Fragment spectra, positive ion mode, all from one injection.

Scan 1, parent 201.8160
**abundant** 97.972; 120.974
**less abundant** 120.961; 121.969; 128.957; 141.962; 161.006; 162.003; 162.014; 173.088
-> Reads as inorganic or metal-containing ion. RT = 8.6 min

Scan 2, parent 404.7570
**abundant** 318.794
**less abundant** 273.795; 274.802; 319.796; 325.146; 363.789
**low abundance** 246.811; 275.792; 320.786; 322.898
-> Reads as inorganic or metal-containing ion. RT = 8.7 min

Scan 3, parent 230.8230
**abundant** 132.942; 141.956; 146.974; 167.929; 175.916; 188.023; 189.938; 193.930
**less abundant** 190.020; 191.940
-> Reads as inorganic or metal-containing ion. RT = 8.7 min

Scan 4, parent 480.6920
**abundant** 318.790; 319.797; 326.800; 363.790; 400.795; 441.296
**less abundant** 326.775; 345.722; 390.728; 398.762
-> Reads as inorganic or metal-containing ion. RT = 8.6 min

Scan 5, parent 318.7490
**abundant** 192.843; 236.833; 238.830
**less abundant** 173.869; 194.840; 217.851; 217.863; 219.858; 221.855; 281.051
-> Reads as inorganic or metal-containing ion. RT = 8.6 min

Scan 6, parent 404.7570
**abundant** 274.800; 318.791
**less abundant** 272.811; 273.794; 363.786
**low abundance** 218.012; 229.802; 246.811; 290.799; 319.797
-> Reads as inorganic or metal-containing ion. RT = 8.7 min

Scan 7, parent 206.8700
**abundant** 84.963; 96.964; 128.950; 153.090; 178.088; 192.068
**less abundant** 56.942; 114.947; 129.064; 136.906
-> Reads as inorganic or metal-containing ion. RT = 8.7 min

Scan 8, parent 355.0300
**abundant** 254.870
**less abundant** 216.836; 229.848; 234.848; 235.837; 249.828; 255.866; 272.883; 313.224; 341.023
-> Reads as inorganic or metal-containing ion. RT = 8.7 min

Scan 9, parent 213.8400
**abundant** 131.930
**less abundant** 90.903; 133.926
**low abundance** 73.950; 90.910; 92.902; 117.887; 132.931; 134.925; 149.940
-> Reads as inorganic or metal-containing ion. RT = 8.7 min

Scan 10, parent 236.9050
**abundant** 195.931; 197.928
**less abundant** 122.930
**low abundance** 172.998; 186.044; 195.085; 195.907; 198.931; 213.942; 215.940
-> Reads as inorganic or metal-containing ion. RT = 8.7 min

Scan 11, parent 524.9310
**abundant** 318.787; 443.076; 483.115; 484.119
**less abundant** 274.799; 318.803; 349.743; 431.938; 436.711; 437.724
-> Reads as inorganic or metal-containing ion. RT = 8.7 min

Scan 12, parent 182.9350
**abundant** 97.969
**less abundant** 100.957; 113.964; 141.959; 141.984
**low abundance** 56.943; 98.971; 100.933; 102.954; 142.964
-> Reads as inorganic or metal-containing ion. RT = 8.7 min

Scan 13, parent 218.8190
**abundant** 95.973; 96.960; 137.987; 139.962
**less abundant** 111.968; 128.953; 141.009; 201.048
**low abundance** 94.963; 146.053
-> Reads as inorganic or metal-containing ion. RT = 8.6 min

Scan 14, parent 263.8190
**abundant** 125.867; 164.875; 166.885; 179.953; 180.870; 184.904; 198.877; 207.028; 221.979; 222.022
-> Ion formula probably C3BrKNO2S2+. Some main peaks are unassigned, so the spectrum may be mixed. RT = 8.6 min

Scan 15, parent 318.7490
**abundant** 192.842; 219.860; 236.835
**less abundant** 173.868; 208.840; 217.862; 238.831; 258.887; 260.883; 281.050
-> Reads as inorganic or metal-containing ion. RT = 8.6 min

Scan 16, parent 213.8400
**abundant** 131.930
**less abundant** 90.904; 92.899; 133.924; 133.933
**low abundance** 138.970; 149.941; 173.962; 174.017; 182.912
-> Reads as inorganic or metal-containing ion. RT = 8.7 min

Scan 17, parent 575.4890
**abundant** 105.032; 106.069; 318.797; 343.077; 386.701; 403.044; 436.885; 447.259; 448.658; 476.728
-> Formula: undetermined. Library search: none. RT = 8.7 min

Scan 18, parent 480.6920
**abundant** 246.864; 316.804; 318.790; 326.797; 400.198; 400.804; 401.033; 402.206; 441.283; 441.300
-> Reads as inorganic or metal-containing ion. RT = 8.6 min

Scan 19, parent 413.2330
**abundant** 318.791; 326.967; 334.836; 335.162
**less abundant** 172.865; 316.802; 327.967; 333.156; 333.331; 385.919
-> Formula: undetermined. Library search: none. RT = 8.7 min

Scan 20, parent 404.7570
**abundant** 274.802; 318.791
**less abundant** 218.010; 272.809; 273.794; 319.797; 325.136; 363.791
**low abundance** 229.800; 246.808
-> Reads as inorganic or metal-containing ion. RT = 8.7 min

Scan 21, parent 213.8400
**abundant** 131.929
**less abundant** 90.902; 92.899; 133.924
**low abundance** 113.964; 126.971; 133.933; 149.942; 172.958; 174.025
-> Reads as inorganic or metal-containing ion. RT = 8.7 min

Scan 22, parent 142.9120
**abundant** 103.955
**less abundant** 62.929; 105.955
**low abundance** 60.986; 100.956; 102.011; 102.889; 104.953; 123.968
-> Reads as inorganic or metal-containing ion. RT = 8.6 min

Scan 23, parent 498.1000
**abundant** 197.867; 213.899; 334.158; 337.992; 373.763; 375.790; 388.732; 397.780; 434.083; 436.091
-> Reads as inorganic or metal-containing ion. RT = 8.7 min

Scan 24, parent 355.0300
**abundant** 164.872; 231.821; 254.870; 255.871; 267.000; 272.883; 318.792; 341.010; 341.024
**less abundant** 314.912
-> Reads as inorganic or metal-containing ion. RT = 8.7 min

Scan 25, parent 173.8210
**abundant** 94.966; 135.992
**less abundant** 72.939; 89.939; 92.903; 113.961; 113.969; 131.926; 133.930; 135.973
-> Reads as inorganic or metal-containing ion. RT = 8.7 min

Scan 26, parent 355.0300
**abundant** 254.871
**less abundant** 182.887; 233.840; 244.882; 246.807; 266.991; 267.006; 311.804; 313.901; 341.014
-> Reads as inorganic or metal-containing ion. RT = 8.7 min

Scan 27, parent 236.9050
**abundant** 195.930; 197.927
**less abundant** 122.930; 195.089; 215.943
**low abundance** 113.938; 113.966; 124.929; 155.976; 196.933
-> Reads as inorganic or metal-containing ion. RT = 8.7 min

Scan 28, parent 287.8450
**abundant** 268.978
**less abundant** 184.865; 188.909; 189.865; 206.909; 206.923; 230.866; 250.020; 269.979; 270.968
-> Reads as inorganic or metal-containing ion. RT = 8.6 min

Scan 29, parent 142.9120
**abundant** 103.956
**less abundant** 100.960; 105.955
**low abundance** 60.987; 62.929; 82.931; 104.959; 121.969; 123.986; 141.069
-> Reads as inorganic or metal-containing ion. RT = 8.6 min

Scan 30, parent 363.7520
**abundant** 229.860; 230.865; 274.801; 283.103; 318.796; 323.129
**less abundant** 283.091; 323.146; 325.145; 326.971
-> Reads as inorganic or metal-containing ion. RT = 8.6 min

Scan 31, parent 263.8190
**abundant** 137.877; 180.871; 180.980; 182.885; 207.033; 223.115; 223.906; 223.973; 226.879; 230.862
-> Ion formula probably C3BrKNO2S2+. Some main peaks are unassigned, so the spectrum may be mixed. RT = 8.6 min

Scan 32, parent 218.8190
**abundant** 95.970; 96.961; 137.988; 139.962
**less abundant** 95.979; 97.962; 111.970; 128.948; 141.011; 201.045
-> Reads as inorganic or metal-containing ion. RT = 8.6 min

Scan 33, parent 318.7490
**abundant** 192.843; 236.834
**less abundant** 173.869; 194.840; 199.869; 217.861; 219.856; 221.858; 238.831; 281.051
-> Reads as inorganic or metal-containing ion. RT = 8.6 min

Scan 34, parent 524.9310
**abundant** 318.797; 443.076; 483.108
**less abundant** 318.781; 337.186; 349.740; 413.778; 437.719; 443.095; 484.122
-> Reads as inorganic or metal-containing ion. RT = 8.7 min

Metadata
Instrument: Xevo TQ MS
Run type: blank
Dataset: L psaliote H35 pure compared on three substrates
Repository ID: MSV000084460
